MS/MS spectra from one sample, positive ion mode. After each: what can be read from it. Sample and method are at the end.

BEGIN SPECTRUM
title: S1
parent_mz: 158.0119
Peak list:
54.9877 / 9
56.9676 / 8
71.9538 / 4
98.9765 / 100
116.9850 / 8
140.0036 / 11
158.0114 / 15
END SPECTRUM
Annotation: Reads as inorganic or metal-containing ion. It comes off at 18.0 min.

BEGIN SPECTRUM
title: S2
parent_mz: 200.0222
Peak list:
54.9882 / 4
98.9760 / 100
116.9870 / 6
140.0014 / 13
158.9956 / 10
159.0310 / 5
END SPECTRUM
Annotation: Likely calcium adduct ion: CaC6H10NO4+. It comes off at 18.0 min.

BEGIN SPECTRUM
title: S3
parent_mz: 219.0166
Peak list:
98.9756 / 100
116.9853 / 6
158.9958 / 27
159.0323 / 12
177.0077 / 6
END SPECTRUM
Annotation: Reads as metal adduct ion. It comes off at 19.7 min.

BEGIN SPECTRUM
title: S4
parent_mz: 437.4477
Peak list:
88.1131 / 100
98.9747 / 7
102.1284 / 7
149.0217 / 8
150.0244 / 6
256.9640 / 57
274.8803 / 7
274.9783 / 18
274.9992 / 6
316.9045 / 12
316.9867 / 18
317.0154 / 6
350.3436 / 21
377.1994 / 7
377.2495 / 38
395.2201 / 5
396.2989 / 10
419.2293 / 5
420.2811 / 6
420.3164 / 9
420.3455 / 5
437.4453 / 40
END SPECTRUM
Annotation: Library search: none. No confident formula. Low-mass fragments fit 102.1284 C6H16N+, 88.1131 C5H14N+. It comes off at 13.3 min.

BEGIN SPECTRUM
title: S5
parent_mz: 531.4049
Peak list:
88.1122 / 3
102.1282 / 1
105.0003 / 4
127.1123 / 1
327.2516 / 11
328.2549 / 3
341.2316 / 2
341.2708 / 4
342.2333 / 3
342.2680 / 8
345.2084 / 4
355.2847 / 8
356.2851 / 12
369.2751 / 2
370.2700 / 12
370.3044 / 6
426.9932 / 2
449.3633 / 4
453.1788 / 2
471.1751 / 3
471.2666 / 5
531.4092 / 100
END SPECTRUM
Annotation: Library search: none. No confident formula. Low-mass fragments fit 127.1123 C8H15O+, 102.1282 C6H16N+, 88.1122 C5H14N+. It comes off at 13.9 min.

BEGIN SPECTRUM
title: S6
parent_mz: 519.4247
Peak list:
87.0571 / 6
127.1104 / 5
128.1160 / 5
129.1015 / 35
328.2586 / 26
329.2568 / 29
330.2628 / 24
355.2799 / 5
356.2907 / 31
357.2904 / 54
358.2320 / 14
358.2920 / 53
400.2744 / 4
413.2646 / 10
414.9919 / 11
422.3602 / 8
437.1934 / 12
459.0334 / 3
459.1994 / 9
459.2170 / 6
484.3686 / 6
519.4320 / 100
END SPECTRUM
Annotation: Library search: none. Tentative formulas, best first: C30H55N4O3+ (61% of fragment height). It comes off at 13.3 min.

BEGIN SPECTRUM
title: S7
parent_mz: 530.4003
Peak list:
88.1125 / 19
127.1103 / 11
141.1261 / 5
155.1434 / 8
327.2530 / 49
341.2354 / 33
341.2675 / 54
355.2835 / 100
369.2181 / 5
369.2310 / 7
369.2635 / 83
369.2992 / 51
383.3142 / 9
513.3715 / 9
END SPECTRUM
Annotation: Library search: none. No confident formula. Low-mass fragments fit 155.1434 C10H19O+, 88.1125 C5H14N+. It comes off at 13.7 min.

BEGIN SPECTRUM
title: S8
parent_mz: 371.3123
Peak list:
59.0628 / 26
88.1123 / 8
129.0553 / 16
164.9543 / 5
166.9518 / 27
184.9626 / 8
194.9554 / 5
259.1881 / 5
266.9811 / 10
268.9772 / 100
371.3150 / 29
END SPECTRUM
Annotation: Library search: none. No confident formula. Low-mass fragments fit 129.0553 C6H9O3+, 88.1123 C5H14N+. It comes off at 14.6 min.

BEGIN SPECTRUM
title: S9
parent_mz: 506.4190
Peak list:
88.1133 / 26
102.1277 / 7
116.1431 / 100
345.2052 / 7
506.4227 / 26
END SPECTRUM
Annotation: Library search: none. Tentative formulas, best first: C31H56NO4+ (33% of fragment height). Low-mass fragments fit 116.1431 C7H18N+, 102.1277 C6H16N+. It comes off at 16.1 min.

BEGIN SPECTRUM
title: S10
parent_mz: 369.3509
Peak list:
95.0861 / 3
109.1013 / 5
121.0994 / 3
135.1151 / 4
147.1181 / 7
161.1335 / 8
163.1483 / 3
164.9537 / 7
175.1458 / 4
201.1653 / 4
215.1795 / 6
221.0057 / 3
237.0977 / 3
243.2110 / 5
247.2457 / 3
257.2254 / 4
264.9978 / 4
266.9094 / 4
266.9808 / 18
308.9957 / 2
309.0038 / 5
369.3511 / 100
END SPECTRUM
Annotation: Composition C27H45+; not identified further. It comes off at 10.9 min.

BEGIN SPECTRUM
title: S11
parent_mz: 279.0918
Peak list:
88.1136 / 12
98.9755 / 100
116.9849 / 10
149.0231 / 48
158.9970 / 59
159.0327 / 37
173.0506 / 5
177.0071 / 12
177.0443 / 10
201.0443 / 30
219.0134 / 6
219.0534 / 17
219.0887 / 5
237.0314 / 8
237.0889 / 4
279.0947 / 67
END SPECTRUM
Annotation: Composition C18H16OP+; not identified further. Some main peaks are unassigned, so the spectrum may be mixed. It comes off at 11.2 min.

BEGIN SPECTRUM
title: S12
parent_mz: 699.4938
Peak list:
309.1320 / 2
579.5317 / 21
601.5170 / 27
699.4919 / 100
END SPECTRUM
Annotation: C37H73NaO8P+; most likely C37H73O8P as [M+Na]+. No structure assigned. Class: Glycerophospholipids. It comes off at 10.8 min.
Peak assignments: 579.5317: C35H72NaO4+; 601.5170: C37H70NaO4+ (H3PO4 lost); 699.4919: C37H73NaO8P+ (precursor)

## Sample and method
Species: Homo sapiens
Method: positive mode
Material: vitreous body
Clinical group: epiretinal membrane
Project: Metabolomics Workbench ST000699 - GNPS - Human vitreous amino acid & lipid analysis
